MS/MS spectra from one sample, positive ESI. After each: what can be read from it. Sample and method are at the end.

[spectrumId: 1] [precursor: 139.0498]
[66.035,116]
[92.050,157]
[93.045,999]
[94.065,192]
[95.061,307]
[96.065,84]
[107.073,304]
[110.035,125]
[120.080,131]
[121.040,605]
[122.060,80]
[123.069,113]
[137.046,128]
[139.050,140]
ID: [M+H]+ of C6H6N2O2, probably Urocanic acid, O=C(O)C=Cc1cnc[nH]1. tR 15 s.
Structure candidates for C6H6N2O2 [M+H]+, most likely first: Urocanic acid, O=C(O)C=Cc1cnc[nH]1, p=79%; 2-(1H-pyrimidin-6-ylidene)acetic acid, O=C(O)C=C1C=CN=CN1, p=6%; other, p=15%
Peak formulas, by exact mass: 66.035 C4H4N+ (loss of C2H3NO2); 93.045 C5H5N2+ (loss of CH2O2); 95.061 C5H7N2+ (loss of CO2); 121.040 C6H5N2O+ (loss of H2O)

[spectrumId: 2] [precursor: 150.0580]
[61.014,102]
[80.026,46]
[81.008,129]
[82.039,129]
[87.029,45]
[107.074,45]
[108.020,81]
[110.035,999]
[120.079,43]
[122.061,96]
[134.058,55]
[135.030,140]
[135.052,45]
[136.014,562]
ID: Tentative composition C5H12NO2S+. Much of the strong signal is not assigned to this ion. tR 20 s.

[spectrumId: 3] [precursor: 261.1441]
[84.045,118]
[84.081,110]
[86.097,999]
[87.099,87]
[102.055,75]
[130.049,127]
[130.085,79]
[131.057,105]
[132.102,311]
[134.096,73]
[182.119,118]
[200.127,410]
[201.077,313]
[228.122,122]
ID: Tentative composition C11H21N2O5+. The call may need more than this one scan. tR 22 s.
Peak formulas, by exact mass: 84.045 C4H6NO+; 84.081 C5H10N+; 86.097 C5H12N+; 102.055 C4H8NO2+; 130.049 C5H8NO3+; 130.085 C6H12NO2+; 132.102 C6H14NO2+; 134.096 C9H12N+; 200.127 C10H18NO3+ (loss of CH3NO2)

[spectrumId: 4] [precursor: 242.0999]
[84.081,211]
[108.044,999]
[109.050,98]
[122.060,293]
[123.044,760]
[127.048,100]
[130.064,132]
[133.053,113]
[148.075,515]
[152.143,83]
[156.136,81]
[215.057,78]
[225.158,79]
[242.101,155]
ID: Tentative composition C9H17NNaO5+. This ion alone may not settle the call. tR 36 s.
Peak formulas, by exact mass: 84.081 C5H10N+; 108.044 C6H6NO+; 122.060 C7H8NO+; 123.044 C7H7O2+; 130.064 C9H8N+; 148.075 C9H10NO+ (loss of H7NaO4); 242.101 precursor

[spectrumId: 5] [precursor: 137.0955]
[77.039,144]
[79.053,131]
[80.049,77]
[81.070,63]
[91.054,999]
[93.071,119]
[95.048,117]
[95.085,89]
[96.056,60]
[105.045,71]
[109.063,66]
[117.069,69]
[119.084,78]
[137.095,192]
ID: Tentative composition C9H13O+. tR 39 s.
Peak formulas, by exact mass: 77.039 C6H5+ (loss of C3H8O); 79.053 C6H7+ (loss of C3H6O); 81.070 C6H9+ (loss of C3H4O); 91.054 C7H7+ (loss of C2H6O); 95.048 C6H7O+ (loss of C3H6); 95.085 C7H11+ (loss of C2H2O); 137.095 precursor

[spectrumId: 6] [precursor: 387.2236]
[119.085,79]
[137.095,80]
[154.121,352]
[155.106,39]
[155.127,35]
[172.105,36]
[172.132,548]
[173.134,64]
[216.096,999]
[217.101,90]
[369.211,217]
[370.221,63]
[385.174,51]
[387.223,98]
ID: Tentative composition C17H31N4O6+. This ion alone may not settle the call. tR 49 s.
Peak formulas, by exact mass: 119.085 C9H11+; 137.095 C9H13O+; 172.132 C9H18NO2+; 216.096 C8H14N3O4+; 369.211 C17H29N4O5+ (loss of H2O); 387.223 precursor

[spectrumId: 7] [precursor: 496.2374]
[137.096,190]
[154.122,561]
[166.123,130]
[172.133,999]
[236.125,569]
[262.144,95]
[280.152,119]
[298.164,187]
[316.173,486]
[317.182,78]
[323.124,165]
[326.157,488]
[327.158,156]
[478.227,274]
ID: Ion C21H38NO12+, likely [M+H]+ of C21H37NO12; structure open. tR 52 s.
Peak formulas, by exact mass: 137.096 C9H13O+; 154.122 C9H16NO+; 166.123 C10H16NO+; 172.133 C9H18NO2+; 262.144 C15H20NO3+; 298.164 C15H24NO5+; 478.227 C21H36NO11+ (loss of H2O)

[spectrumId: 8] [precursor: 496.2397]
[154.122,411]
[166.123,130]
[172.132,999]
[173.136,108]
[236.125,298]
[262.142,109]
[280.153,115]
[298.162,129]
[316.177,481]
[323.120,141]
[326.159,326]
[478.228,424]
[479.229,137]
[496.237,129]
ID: Ion C21H38NO12+, likely [M+H]+ of C21H37NO12; structure open. tR 53 s.
Peak formulas, by exact mass: 154.122 C9H16NO+; 166.123 C10H16NO+; 172.132 C9H18NO2+; 478.228 C21H36NO11+ (loss of H2O); 496.237 precursor

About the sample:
Sample origin: Homo sapiens
Instrument: maXis
Preparation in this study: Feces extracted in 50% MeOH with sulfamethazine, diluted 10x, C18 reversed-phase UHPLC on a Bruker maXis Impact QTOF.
Run details: clinical group: HIV infection with opioid and methamphetamine addiction; extract: 50% methanol; material: feces; method: C18 RP-UHPLC, Bruker maXis Impact; treatment: with buffer
Data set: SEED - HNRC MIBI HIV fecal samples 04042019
Keywords: CMI, SEED, HIV, fecal, Human
